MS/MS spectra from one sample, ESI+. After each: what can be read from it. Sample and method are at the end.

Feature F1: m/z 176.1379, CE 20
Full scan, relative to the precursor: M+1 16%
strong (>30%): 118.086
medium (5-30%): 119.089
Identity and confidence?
Ion formula C7H18N3O2+; adduct and structure open. Confidence 0.96. It comes off at 8.2 min.
Possible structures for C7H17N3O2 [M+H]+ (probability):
  3-[bis(2-hydroxyethyl)amino]propanimidamide, N=C(N)CCN(CCO)CCO 0.12
  other 0.88
Peak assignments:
  m/z 118.086 C5H12NO2+ (C2H6N2 lost)

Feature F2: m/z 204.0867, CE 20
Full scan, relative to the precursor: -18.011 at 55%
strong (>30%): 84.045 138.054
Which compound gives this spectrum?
Ion formula C8H14NO5+; adduct and structure open. This scan alone may not settle the call. Confidence 0.90. It comes off at 8.2 min.
Possible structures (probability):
  N-acetylglucosamine, CC(=O)NC1C(O)OC(CO)C(O)C1O as [M+H-H2O]+ 0.26
  2-Acetamidoglucal, CC(=O)NC1=COC(CO)C(O)C1O as [M+H]+ 0.04
  CC(=O)NC1C2OCC(O2)C(O)C1O as [M+H]+ 0.03
  other 0.67
Peak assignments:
  m/z 138.054 C7H8NO2+ (CH6O3 lost)
  m/z 84.045 C4H6NO+

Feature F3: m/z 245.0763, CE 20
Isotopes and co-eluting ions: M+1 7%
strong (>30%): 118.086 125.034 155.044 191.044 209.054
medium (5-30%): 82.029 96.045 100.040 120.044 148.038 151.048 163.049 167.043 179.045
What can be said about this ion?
Tentatively Pseudouridine, O=c1[nH]cc(C2OC(CO)C(O)C2O)c(=O)[nH]1 (C9H12N2O6, [M+H]+). Confidence 0.69. It comes off at 8.3 min.
Possible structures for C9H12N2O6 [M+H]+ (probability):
  Pseudouridine, O=c1[nH]cc(C2OC(CO)C(O)C2O)c(=O)[nH]1 0.69
  5-(3,4,5-trihydroxyoxan-2-yl)-1H-pyrimidine-2,4-dione, O=c1[nH]cc(C2OCC(O)C(O)C2O)c(=O)[nH]1 0.07
  O=C1C=NC(C2OC(CO)C(O)C2O)C(=O)N1 0.04
  O=c1[nH]cc(C2(O)CC(O)C(CO)O2)c(=O)[nH]1 0.03
  other 0.17
Peak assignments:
  m/z 209.054 C9H9N2O4+ (2 H2O lost)
  m/z 191.044 C9H7N2O3+ (3 H2O lost)
  m/z 179.045 C8H7N2O3+ (CH6O3 lost)
  m/z 163.049 C8H7N2O2+ (CH6O4 lost)
  m/z 155.044 C6H7N2O3+ (C3H6O3 lost)
  m/z 151.048 C7H7N2O2+ (C2H6O4 lost)
  m/z 148.038 C8H6NO2+ (CH7NO4 lost)
  m/z 125.034 C5H5N2O2+
  m/z 120.044 C7H6NO+
  m/z 100.040 C4H6NO2+
  m/z 96.045 C5H6NO+
  m/z 82.029 C4H4NO+

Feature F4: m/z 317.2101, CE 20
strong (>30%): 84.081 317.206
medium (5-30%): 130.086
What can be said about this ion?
C15H29N2O5+; most likely C15H28N2O5 as [M+H]+. No structure assigned. Confidence 0.72. It comes off at 8.3 min.
Possible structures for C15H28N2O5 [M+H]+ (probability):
  9-[[(5S)-5-amino-5-carboxypentyl]amino]-9-oxononanoic acid, NC(CCCCNC(=O)CCCCCCCC(=O)O)C(=O)O 0.10
  9-[[(1S)-5-amino-1-carboxypentyl]amino]-9-oxononanoic acid, NCCCCC(NC(=O)CCCCCCCC(=O)O)C(=O)O (in silico) 0.03
  other 0.87
Peak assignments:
  m/z 317.206 C15H29N2O5+ (precursor)
  m/z 130.086 C6H12NO2+
  m/z 84.081 C5H10N+

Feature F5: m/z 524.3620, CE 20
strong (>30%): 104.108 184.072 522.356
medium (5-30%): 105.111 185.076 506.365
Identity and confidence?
Best ion formula, uncertain: C26H53NO7P+. What was isolated is the M+2 isotope of that ion. Confidence 0.64. It comes off at 8.4 min.

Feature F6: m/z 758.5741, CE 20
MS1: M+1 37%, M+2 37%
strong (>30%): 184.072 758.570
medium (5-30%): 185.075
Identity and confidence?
C42H81NO8P+; most likely C42H80NO8P as [M+H]+. No structure assigned. Class: Glycerophospholipids. Confidence 0.89. It comes off at 8.4 min.
Peak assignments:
  m/z 758.570 C42H81NO8P+ (precursor)
  m/z 184.072 C5H15NO4P+

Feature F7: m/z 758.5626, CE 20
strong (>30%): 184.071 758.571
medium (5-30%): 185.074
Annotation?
Likely the lipid PC 34:2 (C42H80NO8P, [M+H]+). This scan alone may not settle the call. Confidence 0.82. It comes off at 8.4 min.
Peak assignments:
  m/z 758.571 C42H81NO8P+ (precursor)
  m/z 184.071 C5H15NO4P+

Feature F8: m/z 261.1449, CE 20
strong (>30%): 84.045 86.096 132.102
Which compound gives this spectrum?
C11H21N2O5+; most likely C11H20N2O5 as [M+H]+. No structure assigned. Confidence 1.00. It comes off at 8.5 min.
Possible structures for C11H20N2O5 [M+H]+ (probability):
  gamma-Glutamylleucine, CC(C)CC(NC(=O)CCC(N)C(=O)O)C(=O)O 0.19
  gamma-Glu-Ile, CCC(C)C(NC(=O)CCC(N)C(=O)O)C(=O)O 0.11
  Glu-Leu, CC(C)CC(NC(=O)C(N)CCC(=O)O)C(=O)O 0.09
  other 0.61
Peak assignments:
  m/z 132.102 C6H14NO2+
  m/z 86.096 C5H12N+
  m/z 84.045 C4H6NO+

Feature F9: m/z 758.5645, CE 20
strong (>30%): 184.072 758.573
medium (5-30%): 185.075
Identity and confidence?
C42H81NO8P+; most likely C42H80NO8P as [M+H]+. No structure assigned. This scan alone may not settle the call. Confidence 0.80. It comes off at 8.6 min.
Peak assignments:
  m/z 758.573 C42H81NO8P+ (precursor)
  m/z 184.072 C5H15NO4P+

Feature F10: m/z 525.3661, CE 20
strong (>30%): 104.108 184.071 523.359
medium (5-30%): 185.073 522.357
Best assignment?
Best ion formula, uncertain: C25H54N2O7P+. This scan alone may not settle the call. Confidence 0.79. It comes off at 8.6 min.
Peak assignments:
  m/z 184.071 C5H15NO4P+
  m/z 104.108 C5H14NO+

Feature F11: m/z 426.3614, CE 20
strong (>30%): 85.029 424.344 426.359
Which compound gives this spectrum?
Ion formula C25H48NO4+; adduct and structure open. It comes off at 8.7 min.

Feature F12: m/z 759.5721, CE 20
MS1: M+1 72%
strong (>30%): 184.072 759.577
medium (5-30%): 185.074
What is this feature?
Likely the lipid PC 34:2 (C42H80NO8P, [M+H]+). What was isolated is the M+1 isotope of that ion. Confidence 0.89. It comes off at 8.7 min.

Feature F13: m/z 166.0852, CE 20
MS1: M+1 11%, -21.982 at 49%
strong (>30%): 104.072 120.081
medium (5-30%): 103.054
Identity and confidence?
C9H12NO2+; most likely C9H11NO2 as [M+H]+. No structure assigned. Confidence 0.72. It comes off at 8.8 min.
Possible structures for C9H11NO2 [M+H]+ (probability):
  Phenylalanine, NC(Cc1ccccc1)C(=O)O 0.32
  other 0.68
Peak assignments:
  m/z 120.081 C8H10N+ (CH2O2 lost)
  m/z 103.054 C8H7+ (CH5NO2 lost)

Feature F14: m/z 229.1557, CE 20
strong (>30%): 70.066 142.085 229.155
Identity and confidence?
Best ion formula, uncertain: C11H21N2O3+. Confidence 0.78. It comes off at 8.8 min.
Peak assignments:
  m/z 229.155 C11H21N2O3+ (precursor)
  m/z 142.085 C7H12NO2+ (C4H9NO lost)
  m/z 70.066 C4H8N+

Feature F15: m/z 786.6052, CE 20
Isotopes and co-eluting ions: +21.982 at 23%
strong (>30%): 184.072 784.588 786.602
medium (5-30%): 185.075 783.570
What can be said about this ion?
Best ion formula, uncertain: C44H85NO8P+. This scan alone may not settle the call. Confidence 0.77. It comes off at 8.8 min.
Peak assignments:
  m/z 786.602 C44H85NO8P+ (precursor)
  m/z 184.072 C5H15NO4P+

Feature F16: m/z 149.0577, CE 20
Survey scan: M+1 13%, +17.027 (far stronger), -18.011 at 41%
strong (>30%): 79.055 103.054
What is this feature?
Ion formula C9H9O2+; adduct and structure open. Confidence 1.00. It comes off at 8.9 min.
Possible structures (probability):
  3-Isochromanone, O=C1Cc2ccccc2CO1 as [M+H]+ 0.07
  Tropic acid, O=C(O)C(CO)c1ccccc1 as [M+H-H2O]+ 0.05
  3-phenyllactic acid, O=C(O)C(O)Cc1ccccc1 as [M+H-H2O]+ 0.05
  other 0.83
Peak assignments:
  m/z 103.054 C8H7+ (CH2O2 lost)
  m/z 79.055 C6H7+ (C3H2O2 lost)

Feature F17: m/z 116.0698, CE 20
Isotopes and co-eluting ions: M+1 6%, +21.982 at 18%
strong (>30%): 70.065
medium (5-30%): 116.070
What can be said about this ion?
C5H10NO2+; most likely C5H9NO2 as [M+H]+. No structure assigned. This scan alone may not settle the call. Confidence 0.72. It comes off at 8.9 min.
Possible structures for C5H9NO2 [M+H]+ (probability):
  Proline, O=C(O)C1CCCN1 0.29
  Allylglycine, C=CCC(N)C(=O)O 0.03
  other 0.68
Peak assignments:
  m/z 116.070 C5H10NO2+ (precursor)
  m/z 70.065 C4H8N+ (CH2O2 lost)

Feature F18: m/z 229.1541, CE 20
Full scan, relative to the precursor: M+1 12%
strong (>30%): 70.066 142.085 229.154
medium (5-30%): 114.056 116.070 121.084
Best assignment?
Best ion formula, uncertain: C11H21N2O3+. Confidence 0.78. It comes off at 8.9 min.
Peak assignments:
  m/z 229.154 C11H21N2O3+ (precursor)
  m/z 142.085 C7H12NO2+ (C4H9NO lost)
  m/z 116.070 C5H10NO2+
  m/z 114.056 C5H8NO2+
  m/z 70.066 C4H8N+

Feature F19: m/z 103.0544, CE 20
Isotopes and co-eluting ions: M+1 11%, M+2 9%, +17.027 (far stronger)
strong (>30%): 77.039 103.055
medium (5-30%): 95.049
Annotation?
Ion formula C8H7+; adduct and structure open. Confidence 1.00. It comes off at 8.9 min.
Peak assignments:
  m/z 103.055 C8H7+ (precursor)
  m/z 77.039 C6H5+ (C2H2 lost)

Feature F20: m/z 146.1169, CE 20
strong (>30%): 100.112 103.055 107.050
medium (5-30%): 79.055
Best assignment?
Ion formula C7H16NO2+; adduct and structure open. Some main peaks are unassigned, so the spectrum may be mixed. It comes off at 9.0 min.

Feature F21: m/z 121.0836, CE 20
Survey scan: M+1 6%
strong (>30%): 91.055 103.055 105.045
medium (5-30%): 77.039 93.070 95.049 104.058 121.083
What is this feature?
Ion formula C8H10N+; adduct and structure open. What was isolated is the M+1 isotope of that ion. Confidence 0.95. It comes off at 9.0 min.

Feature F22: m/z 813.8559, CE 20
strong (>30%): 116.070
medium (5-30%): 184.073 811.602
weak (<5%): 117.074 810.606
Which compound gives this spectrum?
Likely multiply charged ion. Another ion of the same compound would help confirm this. Confidence 0.90. It comes off at 9.0 min.

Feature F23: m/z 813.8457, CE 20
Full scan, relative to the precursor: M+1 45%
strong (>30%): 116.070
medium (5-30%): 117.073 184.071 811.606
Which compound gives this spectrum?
Likely multiply charged ion. Another ion of the same compound would help confirm this. Confidence 0.90. It comes off at 9.1 min.

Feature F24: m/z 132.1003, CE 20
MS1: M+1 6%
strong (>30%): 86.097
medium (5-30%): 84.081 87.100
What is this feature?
[M+H]+ of C6H13NO2; a weak lead is Leucine, CC(C)CC(N)C(=O)O or something close to it. Confidence 0.59. It comes off at 9.3 min.
Possible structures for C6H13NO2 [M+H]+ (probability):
  Leucine, CC(C)CC(N)C(=O)O 0.59
  Isoleucine, CCC(C)C(N)C(=O)O 0.09
  other 0.32
Peak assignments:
  m/z 86.097 C5H12N+ (CH2O2 lost)
  m/z 84.081 C5H10N+ (CH4O2 lost)

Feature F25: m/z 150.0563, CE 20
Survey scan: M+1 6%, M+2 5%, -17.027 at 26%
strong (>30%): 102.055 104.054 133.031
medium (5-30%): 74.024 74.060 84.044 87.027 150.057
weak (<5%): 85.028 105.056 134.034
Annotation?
[M+H]+ of C5H11NO2S, probably Methionine, CSCCC(N)C(=O)O. Class: Carboxylic acids and derivatives. Confidence 0.88. It comes off at 9.3 min.
Possible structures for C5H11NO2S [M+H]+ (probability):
  Methionine, CSCCC(N)C(=O)O 0.88
  other 0.12
Peak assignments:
  m/z 150.057 C5H12NO2S+ (precursor)
  m/z 133.031 C5H9O2S+ (NH3 lost)
  m/z 104.054 C4H10NS+ (CH2O2 lost)
  m/z 102.055 C4H8NO2+ (CH4S lost)
  m/z 87.027 C4H7S+ (CH5NO2 lost)
  m/z 85.028 C4H5O2+ (CH7NS lost)
  m/z 84.044 C4H6NO+ (CH6OS lost)
  m/z 74.060 C3H8NO+ (C2H4OS lost)
  m/z 74.024 C2H4NO2+ (C3H8S lost)

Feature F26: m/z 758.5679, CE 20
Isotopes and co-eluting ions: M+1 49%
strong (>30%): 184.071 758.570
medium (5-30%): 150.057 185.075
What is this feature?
C42H81NO8P+; most likely C42H80NO8P as [M+H]+. No structure assigned. This scan alone may not settle the call. Confidence 0.76. It comes off at 9.3 min.
Peak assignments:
  m/z 758.570 C42H81NO8P+ (precursor)
  m/z 184.071 C5H15NO4P+

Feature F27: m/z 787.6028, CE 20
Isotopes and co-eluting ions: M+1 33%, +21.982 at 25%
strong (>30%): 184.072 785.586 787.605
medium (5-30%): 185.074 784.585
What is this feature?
Ion formula C44H85NO8P+; adduct and structure open. What was isolated is the M+1 isotope of that ion. Confidence 0.97. It comes off at 9.3 min.

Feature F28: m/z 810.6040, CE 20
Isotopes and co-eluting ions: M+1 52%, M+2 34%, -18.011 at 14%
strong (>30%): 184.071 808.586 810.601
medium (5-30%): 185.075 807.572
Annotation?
Best ion formula, uncertain: C46H85NO8P+. Confidence 0.51. It comes off at 9.4 min.
Peak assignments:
  m/z 810.601 C46H85NO8P+ (precursor)
  m/z 184.071 C5H15NO4P+

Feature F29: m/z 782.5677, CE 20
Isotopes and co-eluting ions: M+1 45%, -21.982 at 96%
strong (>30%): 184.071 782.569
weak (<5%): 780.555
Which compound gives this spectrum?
C44H81NO8P+; most likely C44H80NO8P as [M+H]+. No structure assigned. Class: Glycerophospholipids. Confidence 0.82. It comes off at 9.4 min.
Peak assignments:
  m/z 782.569 C44H81NO8P+ (precursor)
  m/z 184.071 C5H15NO4P+

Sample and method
Sample origin: Homo sapiens
MS platform: Bruker Impact II QqTOF
This injection: material: serum; clinical group: compensated NAFLD-related cirrhosis; method: HILIC; SeQuant ZIC-pHILIC Column; Bruker Impact II QqTOF; chromatography: HILIC; SeQuant ZIC-pHILIC Column
Study: Cirrhosis-related metabolomics study
